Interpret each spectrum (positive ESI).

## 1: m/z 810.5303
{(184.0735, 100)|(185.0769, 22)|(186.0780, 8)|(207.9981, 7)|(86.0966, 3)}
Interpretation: Ion formula probably C42H78NNaO10P+. Another ion of the same compound would help confirm this.

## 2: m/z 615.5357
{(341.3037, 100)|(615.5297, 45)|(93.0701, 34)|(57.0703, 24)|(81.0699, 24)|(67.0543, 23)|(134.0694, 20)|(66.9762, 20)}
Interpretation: By mass alone: 93.0701 C7H9+, 81.0699 C6H9+, 67.0543 C5H7+, 57.0703 C4H9+. No confident formula. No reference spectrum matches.

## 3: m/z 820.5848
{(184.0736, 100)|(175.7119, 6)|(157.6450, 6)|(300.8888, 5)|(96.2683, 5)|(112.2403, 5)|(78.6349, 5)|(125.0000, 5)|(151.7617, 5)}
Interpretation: Ion C47H83NO8P+, likely [M+H]+ of C47H82NO8P; structure open. Likely class: Glycerophospholipids.

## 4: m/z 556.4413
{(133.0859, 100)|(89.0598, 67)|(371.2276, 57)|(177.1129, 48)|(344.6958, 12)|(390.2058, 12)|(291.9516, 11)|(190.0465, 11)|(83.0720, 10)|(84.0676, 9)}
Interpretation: [M+NH4]+ of C28H58O9; probably Octaethylene glycol monododecyl ether, CCCCCCCCCCCCOCCOCCOCCOCCOCCOCCOCCOCCO or a near isomer. Likely class: Organooxygen compounds.
Possible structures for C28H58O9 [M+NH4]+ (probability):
Octaethylene glycol monododecyl ether, CCCCCCCCCCCCOCCOCCOCCOCCOCCOCCOCCOCCO: 0.74
other: 0.26

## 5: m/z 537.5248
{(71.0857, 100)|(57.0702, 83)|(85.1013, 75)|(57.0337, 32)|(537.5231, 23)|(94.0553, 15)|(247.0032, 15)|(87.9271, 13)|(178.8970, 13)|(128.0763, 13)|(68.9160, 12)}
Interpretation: Ion formula probably C35H69O3+.

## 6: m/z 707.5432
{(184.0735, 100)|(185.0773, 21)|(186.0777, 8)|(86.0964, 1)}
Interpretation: Probably PC 30:0, C38H76NO8P, as [M+H]+. What was isolated is the M+1 isotope of that ion.

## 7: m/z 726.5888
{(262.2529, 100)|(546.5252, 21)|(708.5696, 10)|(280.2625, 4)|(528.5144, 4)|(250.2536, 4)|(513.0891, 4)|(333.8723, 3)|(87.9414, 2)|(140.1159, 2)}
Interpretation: Mass differences fit C6H12O6 to 546.5252. A weak lead: HexCer 36:2;O2, C42H79NO8, [M+H]+.

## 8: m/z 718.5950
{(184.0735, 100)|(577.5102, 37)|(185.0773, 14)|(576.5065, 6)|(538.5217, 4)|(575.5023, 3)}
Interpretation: [M+H]+ of SM 35:1;O2, C40H81N2O6P. What was isolated is the M+1 isotope of that ion.

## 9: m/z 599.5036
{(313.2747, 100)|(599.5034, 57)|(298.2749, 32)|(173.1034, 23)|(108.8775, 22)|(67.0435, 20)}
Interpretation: Ion formula probably C37H68NaO4+. Another ion of the same compound would help confirm this.

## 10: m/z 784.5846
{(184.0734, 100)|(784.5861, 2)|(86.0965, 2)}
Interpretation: Probably PC 36:3, C44H82NO8P, as [M+H]+.

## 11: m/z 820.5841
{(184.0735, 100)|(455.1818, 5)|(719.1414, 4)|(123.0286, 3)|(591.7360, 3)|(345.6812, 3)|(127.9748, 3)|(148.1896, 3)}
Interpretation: Ion formula probably C47H83NO8P+.

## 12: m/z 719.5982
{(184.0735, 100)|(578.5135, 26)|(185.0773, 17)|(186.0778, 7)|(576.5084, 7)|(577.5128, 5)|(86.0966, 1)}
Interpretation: Probably SM 35:1;O2, C40H81N2O6P, as [M+H]+. What was isolated is the M+2 isotope of that ion.

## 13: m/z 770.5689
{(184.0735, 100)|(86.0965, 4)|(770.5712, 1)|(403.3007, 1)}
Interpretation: Ion C43H81NO8P+, likely [M+H]+ of C43H80NO8P; structure open. Likely class: Glycerophospholipids.

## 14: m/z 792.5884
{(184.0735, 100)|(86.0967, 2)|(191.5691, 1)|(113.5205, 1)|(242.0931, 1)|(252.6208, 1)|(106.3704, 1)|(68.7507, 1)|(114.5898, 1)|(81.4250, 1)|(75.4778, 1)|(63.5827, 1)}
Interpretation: Ion formula probably C46H83NO7P+.

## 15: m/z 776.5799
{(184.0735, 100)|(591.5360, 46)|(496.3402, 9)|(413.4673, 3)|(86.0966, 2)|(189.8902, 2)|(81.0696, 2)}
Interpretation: Probably PC 34:1;O, C42H82NO9P, as [M+H]+.

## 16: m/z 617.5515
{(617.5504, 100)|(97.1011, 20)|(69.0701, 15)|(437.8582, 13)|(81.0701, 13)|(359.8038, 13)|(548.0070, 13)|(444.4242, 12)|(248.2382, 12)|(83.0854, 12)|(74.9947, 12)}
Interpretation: Ion formula probably C40H73O4+.

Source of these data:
Organism: Homo sapiens
Acquired on: Thermo Q Exactive Orbitrap
Study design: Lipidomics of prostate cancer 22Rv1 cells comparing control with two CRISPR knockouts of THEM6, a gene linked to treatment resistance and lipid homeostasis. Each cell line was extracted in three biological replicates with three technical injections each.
Sample metadata: genotype: THEM6 knockout 1 (CRISPR); material: prostate cancer cells; extract: butanol-methanol 1:1; strain: 22Rv1; condition: 22rv1_T6_KO1
Project: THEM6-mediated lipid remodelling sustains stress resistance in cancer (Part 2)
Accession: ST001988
